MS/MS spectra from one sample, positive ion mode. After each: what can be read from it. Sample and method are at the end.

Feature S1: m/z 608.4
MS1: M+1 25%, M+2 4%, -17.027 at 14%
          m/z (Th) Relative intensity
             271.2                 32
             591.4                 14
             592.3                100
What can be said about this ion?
Ion formula probably C26H58NO14+. The call may need more than this one scan. tR 43.1 min. CE 35.

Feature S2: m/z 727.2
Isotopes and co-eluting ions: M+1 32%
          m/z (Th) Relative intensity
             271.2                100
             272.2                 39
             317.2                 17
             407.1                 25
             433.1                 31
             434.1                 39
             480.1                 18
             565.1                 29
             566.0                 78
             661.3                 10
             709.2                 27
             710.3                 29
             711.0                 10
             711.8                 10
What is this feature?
Ion formula probably C32H39O19+. A better scan would help confirm this. tR 43.2 min. CE 35.

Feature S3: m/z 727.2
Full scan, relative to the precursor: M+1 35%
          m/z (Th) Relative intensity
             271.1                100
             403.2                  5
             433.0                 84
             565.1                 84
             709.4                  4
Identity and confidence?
Ion formula probably C32H39O19+. A better scan would help confirm this. tR 43.0 min. CE 35.

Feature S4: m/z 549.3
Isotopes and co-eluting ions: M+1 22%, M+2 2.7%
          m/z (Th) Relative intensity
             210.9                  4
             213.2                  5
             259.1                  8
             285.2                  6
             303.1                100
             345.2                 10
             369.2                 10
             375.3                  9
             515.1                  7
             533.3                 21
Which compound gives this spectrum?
Ion formula C25H41O13+; adduct and structure open. A better scan would help confirm this. tR 43.1 min. CE 35.

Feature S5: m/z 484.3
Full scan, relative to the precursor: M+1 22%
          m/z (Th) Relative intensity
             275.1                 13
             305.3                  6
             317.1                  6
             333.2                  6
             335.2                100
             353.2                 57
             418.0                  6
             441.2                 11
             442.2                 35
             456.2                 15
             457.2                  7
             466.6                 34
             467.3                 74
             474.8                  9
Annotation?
Ion formula probably C22H38N5O7+. The call may need more than this one scan. Confidence 0.52. tR 43.0 min. CE 35.

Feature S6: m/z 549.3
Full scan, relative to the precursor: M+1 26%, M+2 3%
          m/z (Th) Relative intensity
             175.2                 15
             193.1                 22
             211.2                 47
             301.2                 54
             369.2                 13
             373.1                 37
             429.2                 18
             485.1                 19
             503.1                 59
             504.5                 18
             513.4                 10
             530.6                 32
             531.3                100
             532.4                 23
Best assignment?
Ion formula C25H41O13+; adduct and structure open. A better scan would help confirm this. tR 43.0 min. CE 35.

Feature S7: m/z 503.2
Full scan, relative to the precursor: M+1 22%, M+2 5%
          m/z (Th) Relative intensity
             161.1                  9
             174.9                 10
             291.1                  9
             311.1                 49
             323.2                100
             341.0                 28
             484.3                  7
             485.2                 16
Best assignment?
Ion formula probably C26H31O10+. The call may need more than this one scan. tR 43.2 min. CE 35.

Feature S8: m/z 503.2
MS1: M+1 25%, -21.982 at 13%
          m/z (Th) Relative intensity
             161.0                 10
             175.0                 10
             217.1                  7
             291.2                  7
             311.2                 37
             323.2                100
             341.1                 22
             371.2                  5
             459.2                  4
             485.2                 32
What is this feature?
Ion formula probably C26H31O10+. The call may need more than this one scan. tR 43.2 min. CE 35.

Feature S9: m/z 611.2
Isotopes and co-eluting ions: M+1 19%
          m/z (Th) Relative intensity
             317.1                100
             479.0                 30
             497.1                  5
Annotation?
Ion formula C27H31O16+; adduct and structure open. A better scan would help confirm this. tR 43.2 min. CE 35.

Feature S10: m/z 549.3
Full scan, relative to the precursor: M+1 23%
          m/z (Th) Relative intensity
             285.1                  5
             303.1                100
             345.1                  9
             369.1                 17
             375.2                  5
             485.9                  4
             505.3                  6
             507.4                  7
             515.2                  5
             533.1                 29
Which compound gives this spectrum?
Ion formula C25H41O13+; adduct and structure open. A better scan would help confirm this. tR 43.2 min. CE 35.

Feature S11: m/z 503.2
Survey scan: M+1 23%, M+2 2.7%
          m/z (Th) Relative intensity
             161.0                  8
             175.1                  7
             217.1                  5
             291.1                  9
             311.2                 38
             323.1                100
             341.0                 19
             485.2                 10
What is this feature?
Ion formula probably C26H31O10+. The call may need more than this one scan. Confidence 0.76. tR 43.3 min. CE 35.
Chance of each structure for C26H32O11 [M+H-H2O]+: Dehydrodiconiferyl alcohol 4-O-beta-D-glucopyranoside, COc1cc(C2Oc3c(OC)cc(C=CCO)cc3C2CO)ccc1OC1OC(CO)C(O)C(O)C1O 26% | COc1cc(C2Oc3c(OC)cc(C=CCO)cc3C2COC2OC(CO)C(O)C(O)C2O)ccc1O 4% | COc1cc(C2Oc3c(OC)cc(C=CCOC4OC(CO)C(O)C(O)C4O)cc3C2CO)ccc1O 3% | COc1cc(C2Oc3c(ccc(C=CCO)c3OC)C2COC2OC(CO)C(O)C(O)C2O)ccc1O 3% | something else 64%

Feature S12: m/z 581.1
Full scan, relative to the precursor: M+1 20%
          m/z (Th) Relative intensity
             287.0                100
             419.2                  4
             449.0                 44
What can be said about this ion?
Ion formula probably C26H29O15+. A better scan would help confirm this. Confidence 0.75. tR 43.2 min. CE 35.

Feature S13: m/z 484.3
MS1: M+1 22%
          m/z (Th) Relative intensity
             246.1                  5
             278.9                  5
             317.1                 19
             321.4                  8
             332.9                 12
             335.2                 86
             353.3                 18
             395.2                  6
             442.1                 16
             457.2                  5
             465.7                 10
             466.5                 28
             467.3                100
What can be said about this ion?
Ion formula probably C22H38N5O7+. The call may need more than this one scan. tR 43.0 min. CE 35.

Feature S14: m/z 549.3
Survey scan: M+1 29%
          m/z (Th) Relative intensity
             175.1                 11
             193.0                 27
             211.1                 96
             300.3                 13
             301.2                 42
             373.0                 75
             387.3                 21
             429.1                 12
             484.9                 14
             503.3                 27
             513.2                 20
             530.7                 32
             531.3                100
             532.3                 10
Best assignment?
Ion formula C25H41O13+; adduct and structure open. A better scan would help confirm this. tR 43.0 min. CE 35.

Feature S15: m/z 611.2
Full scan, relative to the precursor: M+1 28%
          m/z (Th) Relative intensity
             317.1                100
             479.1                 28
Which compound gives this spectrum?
Ion formula C27H31O16+; adduct and structure open. A better scan would help confirm this. tR 43.3 min. CE 35.

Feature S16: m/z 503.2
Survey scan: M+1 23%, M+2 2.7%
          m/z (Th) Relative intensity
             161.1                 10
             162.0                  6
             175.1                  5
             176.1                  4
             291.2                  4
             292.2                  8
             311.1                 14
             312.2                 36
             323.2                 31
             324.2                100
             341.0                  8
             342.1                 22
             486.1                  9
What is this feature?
Ion formula probably C26H31O10+. A better scan would help confirm this. tR 43.3 min. CE 35.

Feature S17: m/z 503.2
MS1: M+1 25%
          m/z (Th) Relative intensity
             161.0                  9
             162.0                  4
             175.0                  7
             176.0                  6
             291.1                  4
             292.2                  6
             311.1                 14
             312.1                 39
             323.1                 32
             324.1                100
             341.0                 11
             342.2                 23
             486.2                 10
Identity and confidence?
Ion formula probably C26H31O10+. A better scan would help confirm this. tR 43.3 min. CE 35.

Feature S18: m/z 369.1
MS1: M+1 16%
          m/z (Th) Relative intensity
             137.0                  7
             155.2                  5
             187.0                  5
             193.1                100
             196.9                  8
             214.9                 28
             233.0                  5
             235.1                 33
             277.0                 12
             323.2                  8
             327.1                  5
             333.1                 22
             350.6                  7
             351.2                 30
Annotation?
Ion formula probably C17H21O9+. The call may need more than this one scan. tR 43.3 min. CE 35.

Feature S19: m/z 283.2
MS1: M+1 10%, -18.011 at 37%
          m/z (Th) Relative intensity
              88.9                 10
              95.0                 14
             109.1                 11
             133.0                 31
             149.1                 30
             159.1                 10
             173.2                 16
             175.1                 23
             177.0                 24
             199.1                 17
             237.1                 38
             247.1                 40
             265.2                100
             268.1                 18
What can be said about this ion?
Ion formula probably C15H23O5+. The call may need more than this one scan. tR 43.2 min. CE 35.

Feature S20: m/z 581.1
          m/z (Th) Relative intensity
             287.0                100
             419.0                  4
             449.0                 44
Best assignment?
Ion formula probably C26H29O15+. A better scan would help confirm this. Confidence 0.75. The spectrum may be mixed. tR 43.2 min. CE 35.

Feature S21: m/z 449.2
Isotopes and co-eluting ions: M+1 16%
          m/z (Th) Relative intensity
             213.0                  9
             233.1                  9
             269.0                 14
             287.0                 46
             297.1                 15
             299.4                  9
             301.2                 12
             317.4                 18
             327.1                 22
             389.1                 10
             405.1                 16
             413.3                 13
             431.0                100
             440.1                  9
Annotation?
Ion formula probably C22H33N4O6+. The call may need more than this one scan. tR 43.1 min. CE 35.

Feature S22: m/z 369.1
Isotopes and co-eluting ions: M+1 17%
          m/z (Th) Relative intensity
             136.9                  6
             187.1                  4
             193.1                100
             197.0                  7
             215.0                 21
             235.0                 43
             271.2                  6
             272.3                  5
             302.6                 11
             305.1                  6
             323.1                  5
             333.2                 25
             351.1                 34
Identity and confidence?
Ion formula probably C17H21O9+. The call may need more than this one scan. tR 43.4 min. CE 35.

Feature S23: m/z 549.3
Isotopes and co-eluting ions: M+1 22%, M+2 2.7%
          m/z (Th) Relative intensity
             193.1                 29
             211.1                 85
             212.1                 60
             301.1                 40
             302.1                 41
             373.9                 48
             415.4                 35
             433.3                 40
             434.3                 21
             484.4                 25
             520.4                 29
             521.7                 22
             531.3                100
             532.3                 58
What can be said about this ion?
Ion formula C25H41O13+; adduct and structure open. A better scan would help confirm this. tR 43.1 min. CE 35.

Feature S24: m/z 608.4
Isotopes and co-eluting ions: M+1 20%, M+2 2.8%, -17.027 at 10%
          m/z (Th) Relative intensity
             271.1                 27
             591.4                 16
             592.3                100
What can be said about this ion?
Ion formula probably C26H58NO14+. The call may need more than this one scan. tR 43.1 min. CE 35.

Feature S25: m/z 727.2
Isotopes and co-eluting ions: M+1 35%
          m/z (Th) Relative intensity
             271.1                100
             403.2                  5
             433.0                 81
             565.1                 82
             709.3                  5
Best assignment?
Ion formula probably C32H39O19+. A better scan would help confirm this. Confidence 0.80. tR 43.0 min. CE 35.

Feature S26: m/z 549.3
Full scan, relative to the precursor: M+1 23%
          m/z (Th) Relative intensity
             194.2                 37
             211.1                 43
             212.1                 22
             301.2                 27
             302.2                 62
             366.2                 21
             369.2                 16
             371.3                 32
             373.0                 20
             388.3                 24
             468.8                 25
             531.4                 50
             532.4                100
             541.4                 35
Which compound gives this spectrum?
Ion formula C25H41O13+; adduct and structure open. A better scan would help confirm this. tR 43.1 min. CE 35.

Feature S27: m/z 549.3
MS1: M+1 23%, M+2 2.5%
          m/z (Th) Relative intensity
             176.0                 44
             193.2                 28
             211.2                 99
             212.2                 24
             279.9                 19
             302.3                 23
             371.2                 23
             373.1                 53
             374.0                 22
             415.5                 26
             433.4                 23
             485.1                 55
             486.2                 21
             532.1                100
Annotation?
Ion formula C25H41O13+; adduct and structure open. A better scan would help confirm this. tR 43.1 min. CE 35.

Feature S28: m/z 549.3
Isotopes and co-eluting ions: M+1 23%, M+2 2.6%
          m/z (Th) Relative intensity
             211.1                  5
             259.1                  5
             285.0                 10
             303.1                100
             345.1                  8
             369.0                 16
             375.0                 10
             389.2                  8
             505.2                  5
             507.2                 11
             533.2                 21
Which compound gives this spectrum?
Likely formula C25H40O13 ([M+H]+, ion C25H41O13+). A better scan would help confirm this. Confidence 0.74. tR 43.2 min. CE 35.
Chance of each structure for C25H40O13 [M+H]+: CC1=CC(=O)CC(C)(C)C1CCC(C)OC1OC(CO)C(O)C(O)C1OC1OC(C(=O)O)C(O)C(O)C1O 15% | CC1=CC(=O)CC(C)(C)C1CCC(C)OC1OC(COC2OC(C(=O)O)C(O)C(O)C2O)C(O)C(O)C1O (in silico) 8% | something else 77%

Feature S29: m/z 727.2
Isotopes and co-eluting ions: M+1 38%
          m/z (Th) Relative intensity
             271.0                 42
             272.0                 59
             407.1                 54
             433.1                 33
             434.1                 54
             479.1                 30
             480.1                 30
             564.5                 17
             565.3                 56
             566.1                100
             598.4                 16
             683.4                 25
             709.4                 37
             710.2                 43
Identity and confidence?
Ion formula probably C32H39O19+. A better scan would help confirm this. tR 43.2 min. CE 35.

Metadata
Listed for the study as a whole: Petroselinum crispum, blank sample
Mass spectrometer: LTQ-FT (Thermo Fisher Scientific)
Sample metadata: tissue: shoot; organism: Petroselinum crispum; cultivar: Paramount
Dataset: LC-MS analysis of parsley
